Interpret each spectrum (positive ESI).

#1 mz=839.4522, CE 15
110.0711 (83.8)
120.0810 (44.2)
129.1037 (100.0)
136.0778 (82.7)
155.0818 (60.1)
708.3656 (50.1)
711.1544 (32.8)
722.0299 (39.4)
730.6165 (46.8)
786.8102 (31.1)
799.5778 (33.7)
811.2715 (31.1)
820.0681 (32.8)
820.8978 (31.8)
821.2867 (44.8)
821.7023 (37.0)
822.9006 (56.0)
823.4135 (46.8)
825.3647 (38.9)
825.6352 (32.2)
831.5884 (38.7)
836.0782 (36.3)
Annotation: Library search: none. Formula: undetermined. Small ions: 120.0810 C8H10N+, 110.0711 C5H8N3+. The spectrum may be mixed. RT 14.3 min.

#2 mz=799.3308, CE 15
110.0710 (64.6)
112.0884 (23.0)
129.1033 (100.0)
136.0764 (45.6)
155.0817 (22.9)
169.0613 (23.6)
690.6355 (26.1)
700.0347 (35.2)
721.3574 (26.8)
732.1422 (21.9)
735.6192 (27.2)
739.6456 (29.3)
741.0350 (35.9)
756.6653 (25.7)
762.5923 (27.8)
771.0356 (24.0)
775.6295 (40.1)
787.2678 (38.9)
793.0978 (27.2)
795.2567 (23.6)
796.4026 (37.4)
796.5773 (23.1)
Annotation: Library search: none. Formula: undetermined. Small ions: 169.0613 C7H9N2O3+, 136.0764 C8H10NO+, 129.1033 C6H13N2O+, 110.0710 C5H8N3+. The spectrum may be mixed. RT 14.4 min.

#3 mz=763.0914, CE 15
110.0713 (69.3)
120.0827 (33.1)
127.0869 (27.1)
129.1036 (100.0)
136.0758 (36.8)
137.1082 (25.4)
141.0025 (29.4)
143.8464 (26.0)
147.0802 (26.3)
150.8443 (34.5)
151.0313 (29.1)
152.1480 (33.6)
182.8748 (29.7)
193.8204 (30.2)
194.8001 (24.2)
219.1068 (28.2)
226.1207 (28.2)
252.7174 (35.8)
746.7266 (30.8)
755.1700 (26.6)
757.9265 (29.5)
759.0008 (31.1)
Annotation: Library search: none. Formula: undetermined. Small ions: 137.1082 C8H13N2+, 127.0869 C6H11N2O+, 110.0713 C5H8N3+. The spectrum may be mixed. RT 14.4 min.

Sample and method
Mass spectrometer: Waters SYNAPT G2-S
